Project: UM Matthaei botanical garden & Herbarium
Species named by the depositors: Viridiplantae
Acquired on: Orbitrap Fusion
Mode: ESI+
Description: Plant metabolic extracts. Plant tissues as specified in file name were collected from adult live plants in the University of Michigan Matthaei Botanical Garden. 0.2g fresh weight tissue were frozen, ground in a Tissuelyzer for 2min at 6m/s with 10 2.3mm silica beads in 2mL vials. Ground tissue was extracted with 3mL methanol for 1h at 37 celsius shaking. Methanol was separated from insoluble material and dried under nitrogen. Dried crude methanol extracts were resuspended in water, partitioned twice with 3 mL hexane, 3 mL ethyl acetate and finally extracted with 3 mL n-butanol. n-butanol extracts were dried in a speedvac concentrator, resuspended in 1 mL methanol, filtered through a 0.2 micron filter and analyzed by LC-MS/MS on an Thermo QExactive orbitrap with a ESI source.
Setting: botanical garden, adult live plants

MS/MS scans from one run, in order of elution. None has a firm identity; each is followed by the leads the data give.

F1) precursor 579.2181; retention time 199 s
146.0602 , 43 C9H8NO+
155.0705 , 38
159.0917 , 17
163.0391 , 13
188.0707 , 999 C11H10NO2+
205.0973 , 380 C11H13N2O2+
213.0759 , 210 C10H13O5+
Interpretation: Tentative composition C27H35N2O12+. Confidence 0.57.

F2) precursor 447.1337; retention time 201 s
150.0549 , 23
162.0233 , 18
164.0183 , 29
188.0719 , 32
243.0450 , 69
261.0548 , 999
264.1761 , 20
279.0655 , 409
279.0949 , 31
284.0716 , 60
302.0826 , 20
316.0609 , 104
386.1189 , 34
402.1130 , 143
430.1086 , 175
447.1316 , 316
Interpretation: Neutral losses: NH3 to 430.1086, CH3NO to 402.1130.

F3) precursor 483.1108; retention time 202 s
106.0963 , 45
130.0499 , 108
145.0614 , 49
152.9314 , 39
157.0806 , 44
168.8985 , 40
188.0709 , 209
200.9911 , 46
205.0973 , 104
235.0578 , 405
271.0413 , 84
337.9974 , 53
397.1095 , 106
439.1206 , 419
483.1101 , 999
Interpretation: Neutral losses: CO2 to 439.1206. Fragments with one fitting formula: 145.0614 C5H9N2O3+, 130.0499 C5H8NO3+.

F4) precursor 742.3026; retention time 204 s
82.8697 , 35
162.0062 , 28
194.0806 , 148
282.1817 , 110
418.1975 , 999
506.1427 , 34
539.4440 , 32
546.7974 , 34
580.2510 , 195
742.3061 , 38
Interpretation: Neutral losses: C6H10O5 to 580.2510, C12H20O10 to 418.1975.

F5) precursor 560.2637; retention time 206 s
130.0501 , 28
143.0857 , 79 C11H11+
145.0609 , 97 C5H9N2O3+
145.1012 , 37
157.1013 , 145 C12H13+
159.1169 , 229 C12H15+
171.1169 , 42 C13H15+
199.1482 , 999 C15H19+
217.0641 , 58
217.1588 , 920 C15H21O+
219.0799 , 29
231.1204 , 58 C15H19S+
292.1736 , 34
348.1214 , 30
377.1891 , 33
395.2004 , 78 C20H31N2O4S+
524.2438 , 92 C25H38N3O7S+
542.2533 , 90 C25H40N3O8S+
Interpretation: Tentative composition C25H42N3O9S+. Confidence 0.66.

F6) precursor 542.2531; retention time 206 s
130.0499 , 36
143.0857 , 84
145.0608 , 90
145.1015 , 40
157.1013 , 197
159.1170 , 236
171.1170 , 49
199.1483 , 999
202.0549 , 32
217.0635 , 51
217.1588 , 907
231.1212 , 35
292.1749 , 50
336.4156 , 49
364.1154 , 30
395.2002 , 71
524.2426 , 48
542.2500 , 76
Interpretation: Fragments with one fitting formula: 159.1170 C12H15+, 157.1013 C12H13+, 145.0608 C5H9N2O3+, 143.0857 C11H11+. Tentative formulas, best first: C25H40N3O8S+ (94% of fragment height).

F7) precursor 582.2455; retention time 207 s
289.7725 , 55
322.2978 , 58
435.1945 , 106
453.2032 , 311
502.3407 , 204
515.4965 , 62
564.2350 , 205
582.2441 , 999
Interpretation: Neutral losses: H2O to 564.2350, C5H7NO3 to 453.2032.

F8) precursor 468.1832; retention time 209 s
76.0224 , 31
102.0377 , 33
128.0529 , 33
131.0641 , 46 C5H11N2S+
132.0479 , 25
140.0707 , 59 C7H10NO2+
144.0480 , 25
149.0744 , 334 C5H13N2OS+
172.0423 , 24
190.0534 , 48 C7H12NO3S+
217.1004 , 57 C9H17N2O2S+
244.0624 , 24
249.0724 , 23
261.1262 , 25
275.0881 , 72
321.0936 , 133 C12H21N2O4S2+
338.1203 , 999 C12H24N3O4S2+
450.1732 , 282 C18H32N3O6S2+
Interpretation: Likely formula C18H33N3O7S2 ([M+H]+, ion C18H34N3O7S2+). Class: Carboxylic acids and derivatives. Confidence 0.78.

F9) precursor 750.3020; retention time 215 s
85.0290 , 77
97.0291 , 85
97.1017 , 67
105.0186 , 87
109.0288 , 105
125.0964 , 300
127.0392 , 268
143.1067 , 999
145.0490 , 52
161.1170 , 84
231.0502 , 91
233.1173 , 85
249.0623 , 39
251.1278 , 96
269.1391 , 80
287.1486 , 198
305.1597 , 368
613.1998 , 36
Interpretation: Fragments with one fitting formula: 161.1170 C8H17O3+, 143.1067 C8H15O2+, 127.0392 C6H7O3+, 125.0964 C8H13O+, 109.0288 C6H5O2+, 105.0186 C3H5O4+, 97.1017 C7H13+, 97.0291 C5H5O2+, 85.0290 C4H5O2+. Tentative formulas, best first: C42H44N3O10+ (92% of fragment height).

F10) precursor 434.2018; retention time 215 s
57.0343 , 59 C3H5O+
75.0449 , 51 C3H7O2+
85.0290 , 48 C4H5O2+
127.0392 , 23
131.0492 , 592 C9H7O+
137.0600 , 53 C8H9O2+
145.0494 , 31
148.0517 , 38
151.0756 , 48 C9H11O2+
161.0599 , 45 C10H9O2+
163.0754 , 999 C10H11O2+
166.0625 , 55
179.0705 , 73 C10H11O3+
180.0779 , 26
181.0860 , 534 C10H13O3+
219.1016 , 27
237.1123 , 183 C13H17O4+
255.1227 , 648 C13H19O5+
Interpretation: [M+NH4]+ of C19H28O10; a weak lead is COc1cc(C=CCO)ccc1OC(CO)COC1OC(CO)C(O)C(O)C1O or something close to it. Confidence 0.52.
Structure candidates for C19H28O10 [M+NH4]+, most likely first: 28% COc1cc(C=CCO)ccc1OC(CO)COC1OC(CO)C(O)C(O)C1O | 13% COc1cc(C=CCOC(CO)COC2OC(CO)C(O)C(O)C2O)ccc1O | 59% something else

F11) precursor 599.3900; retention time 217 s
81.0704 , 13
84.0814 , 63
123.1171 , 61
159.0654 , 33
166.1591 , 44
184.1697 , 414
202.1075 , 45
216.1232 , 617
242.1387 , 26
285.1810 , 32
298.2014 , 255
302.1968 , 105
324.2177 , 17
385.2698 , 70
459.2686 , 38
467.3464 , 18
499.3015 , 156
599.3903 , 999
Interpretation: Tentative formulas, best first: C31H55N2O9+ (96% of fragment height). Under C31H55N2O9+: fragment formulas: 499.3015 C25H43N2O8+, 385.2698 C20H37N2O5+, 302.1968 C15H28NO5+, 298.2014 C16H28NO4+, 285.1810 C14H25N2O4+, 242.1387 C12H20NO4+, 216.1232 C10H18NO4+, 202.1075 C9H16NO4+, 184.1697 C11H22NO+, 166.1591 C11H20N+, 159.0654 C7H11O4+, 123.1171 C9H15+, 84.0814 C5H10N+.

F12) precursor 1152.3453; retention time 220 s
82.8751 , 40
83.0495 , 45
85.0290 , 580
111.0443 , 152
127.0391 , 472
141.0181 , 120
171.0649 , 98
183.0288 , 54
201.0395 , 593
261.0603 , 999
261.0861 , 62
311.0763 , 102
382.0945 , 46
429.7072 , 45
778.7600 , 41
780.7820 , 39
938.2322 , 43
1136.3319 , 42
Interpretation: Fragments with one fitting formula: 127.0391 C6H7O3+, 111.0443 C6H7O2+, 85.0290 C4H5O2+.

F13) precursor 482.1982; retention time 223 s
76.0221 , 18
78.0378 , 17
83.0497 , 117 C5H7O+
102.0376 , 46 C4H8NS+
131.0639 , 51 C5H11N2S+
132.0479 , 26
142.0684 , 25
149.0744 , 460 C5H13N2OS+
154.0862 , 54 C8H12NO2+
204.0687 , 59 C8H14NO3S+
231.1163 , 44
258.0786 , 26
261.1274 , 52
263.0886 , 20
289.1041 , 65
335.1096 , 105 C13H23N2O4S2+
352.1358 , 999 C13H26N3O4S2+
464.1884 , 278 C19H34N3O6S2+
Interpretation: Likely formula C19H35N3O7S2 ([M+H]+, ion C19H36N3O7S2+). Class: Carboxylic acids and derivatives. Confidence 0.88.

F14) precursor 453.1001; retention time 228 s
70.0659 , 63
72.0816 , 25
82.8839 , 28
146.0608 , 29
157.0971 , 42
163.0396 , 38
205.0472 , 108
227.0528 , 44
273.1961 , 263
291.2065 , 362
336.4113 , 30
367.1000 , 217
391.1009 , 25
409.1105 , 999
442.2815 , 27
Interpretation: Neutral losses: CO2 to 409.1105, C3H2O3 to 367.1000.

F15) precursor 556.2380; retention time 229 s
119.0492 , 170 C8H7O+
131.0493 , 668 C9H7O+
133.0651 , 86 C9H9O+
137.0598 , 711 C8H9O2+
147.0446 , 122 C9H7O2+
151.0756 , 256 C9H11O2+
161.0598 , 999 C10H9O2+
163.0755 , 746 C10H11O2+
175.0757 , 219 C11H11O2+
179.0704 , 466 C10H11O3+
187.0753 , 158 C12H11O2+
193.0864 , 84 C11H13O3+
205.0862 , 206 C12H13O3+
279.1019 , 86 C18H15O3+
291.1013 , 91 C19H15O3+
309.1117 , 160
311.1274 , 192
341.1393 , 149
Interpretation: [M+NH4]+ of C26H34O12; a weak lead is COc1cc(C(OC2OC(CO)C(O)C(O)C2O)C(CO)Oc2ccc(C=CCO)cc2OC)ccc1O or something close to it. Confidence 0.53.
Structure candidates for C26H34O12 [M+NH4]+, most likely first: 30% Citrusin A, COc1cc(C=CCO)ccc1OC(CO)C(O)c1ccc(OC2OC(CO)C(O)C(O)C2O)c(OC)c1 | 13% COc1ccc(C(OC2OC(CO)C(O)C(O)C2O)C(CO)Oc2ccc(C=CCO)cc2OC)cc1O | 11% COc1cc(C(OC2OC(CO)C(O)C(O)C2O)C(CO)Oc2ccc(C=CCO)cc2OC)ccc1O | 7% COc1cc(C(O)C(CO)Oc2ccc(C=CCOC3OC(CO)C(O)C(O)C3O)cc2OC)ccc1O | 7% COc1cc(C(O)C(COC2OC(CO)C(O)C(O)C2O)Oc2ccc(C=CCO)cc2OC)ccc1O | 32% something else

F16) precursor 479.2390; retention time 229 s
70.0659 , 60 C4H8N+
72.0816 , 91 C4H10N+
98.0605 , 259 C5H8NO+
99.0923 , 118 C5H11N2+
115.0870 , 999 C5H11N2O+
149.1073 , 37
177.0553 , 42 C10H9O3+
181.0861 , 112 C10H13O3+
185.9757 , 32
222.8927 , 33
255.0743 , 34
263.1392 , 537 C14H19N2O3+
264.1483 , 51
407.1708 , 42 C21H27O8+
429.9419 , 44
438.2149 , 35
443.2193 , 52 C24H31N2O6+
461.2269 , 155
Interpretation: Likely formula C24H34N2O8 ([M+H]+, ion C24H35N2O8+). Confidence 0.81.

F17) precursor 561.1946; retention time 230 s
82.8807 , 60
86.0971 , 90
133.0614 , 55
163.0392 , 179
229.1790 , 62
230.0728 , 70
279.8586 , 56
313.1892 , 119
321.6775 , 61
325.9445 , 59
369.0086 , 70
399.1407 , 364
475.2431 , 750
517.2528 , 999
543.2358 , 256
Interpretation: Ion formula C26H34NaO12+; adduct and structure open. A better scan would help confirm this.

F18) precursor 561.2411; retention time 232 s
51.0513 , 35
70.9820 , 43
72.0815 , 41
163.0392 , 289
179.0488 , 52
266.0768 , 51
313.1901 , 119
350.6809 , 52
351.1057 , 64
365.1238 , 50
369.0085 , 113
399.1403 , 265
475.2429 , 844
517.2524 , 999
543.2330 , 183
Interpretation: Neutral losses: CO2 to 517.2524, C3H2O3 to 475.2429.

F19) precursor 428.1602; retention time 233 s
182.0496 , 118 C6H8N5S+
182.0811 , 15
248.0967 , 37
266.1071 , 999 C11H16N5OS+
428.1601 , 659 C17H26N5O6S+ (precursor)
Interpretation: Likely formula C17H25N5O6S ([M+H]+, ion C17H26N5O6S+). Confidence 0.79.
Structure candidates for C17H25N5O6S [M+H]+, most likely first: 11% CSc1nc(NCC=C(C)COC2OC(CO)C(O)C(O)C2O)c2[nH]cnc2n1 (in silico) | 89% something else

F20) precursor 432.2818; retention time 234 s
85.0291 , 21
87.0449 , 55 C4H7O2+
89.0603 , 999 C4H9O2+
129.0701 , 37
131.0705 , 32
133.0861 , 861 C6H13O3+
143.0853 , 56 C11H11+
157.1015 , 34
159.1169 , 37
177.1123 , 277 C8H17O4+
189.1648 , 23
199.1483 , 295 C15H19+
217.1588 , 253 C15H21O+
221.1385 , 45 C10H21O5+
235.1696 , 63 C15H23O2+
239.1489 , 22
327.2009 , 25
415.2544 , 229 C18H39O10+
Interpretation: Likely Nonaethylene glycol, OCCOCCOCCOCCOCCOCCOCCOCCOCCO (C18H38O10, [M+NH4]+). Class: Organooxygen compounds. Confidence 0.85.
Structure candidates for C18H38O10 [M+NH4]+, most likely first: 85% Nonaethylene glycol, OCCOCCOCCOCCOCCOCCOCCOCCOCCO | 15% something else

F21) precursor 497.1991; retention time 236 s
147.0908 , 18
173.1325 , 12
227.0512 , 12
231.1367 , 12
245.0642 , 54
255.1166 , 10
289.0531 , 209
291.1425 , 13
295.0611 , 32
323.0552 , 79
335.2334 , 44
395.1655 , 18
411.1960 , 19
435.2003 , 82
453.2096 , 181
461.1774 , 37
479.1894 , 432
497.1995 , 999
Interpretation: Neutral losses: H2O to 479.1894, CO2 to 453.2096. Tentative formulas, best first: C28H33O6S+ (84% of fragment height). Under C28H33O6S+: fragments: 479.1894 C28H31O5S+, 461.1774 C28H29O4S+, 453.2096 C27H33O4S+, 435.2003 C27H31O3S+, 411.1960 C28H27O3+, 395.1655 C27H23O3+, 323.0552 C18H11O6+, 295.0611 C17H11O5+, 289.0531 C15H13O4S+, 245.0642 C14H13O2S+.

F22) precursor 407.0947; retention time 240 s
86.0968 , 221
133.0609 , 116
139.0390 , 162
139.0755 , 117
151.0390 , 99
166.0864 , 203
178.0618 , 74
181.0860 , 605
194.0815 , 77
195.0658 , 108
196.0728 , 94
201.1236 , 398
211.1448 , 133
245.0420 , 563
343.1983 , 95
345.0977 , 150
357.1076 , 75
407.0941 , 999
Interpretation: Neutral losses: C6H10O5 to 245.0420. Fragments with one fitting formula: 139.0390 C7H7O3+, 86.0968 C5H12N+. Often a marker: 86.0968 (leucine or isoleucine immonium); isomers are possible.

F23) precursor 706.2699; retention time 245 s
121.0653 , 81 C8H9O+
125.0599 , 45 C7H9O2+
133.0287 , 342 C8H5O2+
137.0600 , 57 C8H9O2+
153.0550 , 91 C8H9O3+
155.0699 , 103 C8H11O3+
164.0707 , 117 C9H10NO2+
165.0548 , 296 C9H9O3+
167.0704 , 192 C9H11O3+
177.0548 , 318 C10H9O3+
181.0861 , 93 C10H13O3+
183.0655 , 204 C9H11O4+
185.0809 , 59 C9H13O4+
195.0653 , 999 C10H11O4+
197.0812 , 63 C10H13O4+
213.0759 , 824 C10H13O5+
314.1387 , 638 C18H20NO4+
345.1335 , 329 C19H21O6+
Interpretation: Tentative composition C34H44NO15+. Confidence 0.81.

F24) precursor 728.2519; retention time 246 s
82.8836 , 31
180.9326 , 23
205.0467 , 29 C9H10NaO4+
236.0655 , 39 C10H13NaO5+•
335.1104 , 40 C15H20NaO7+
351.1056 , 357 C15H20NaO8+
351.1480 , 42 C21H21NO4+•
352.1160 , 144 C18H19NNaO5+
498.1721 , 142
552.3906 , 25
566.1959 , 110 C25H35NaO13+•
728.2523 , 999 C34H43NNaO15+ (precursor)
Interpretation: Tentative composition C34H43NNaO15+. This ion alone may not settle the call. Confidence 0.79.

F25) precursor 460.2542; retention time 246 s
81.0704 , 18
84.0813 , 18
101.0240 , 16
102.0919 , 13
115.0394 , 24
123.1171 , 195 C9H15+
133.0499 , 21
145.0493 , 18
189.0758 , 49 C8H13O5+
206.1019 , 39
246.1337 , 999 C11H20NO5+
272.1493 , 44 C13H22NO5+
328.2130 , 20
460.2548 , 422 C22H38NO9+ (precursor)
Interpretation: Tentative composition C22H38NO9+. A better scan would help confirm this. Confidence 0.73.
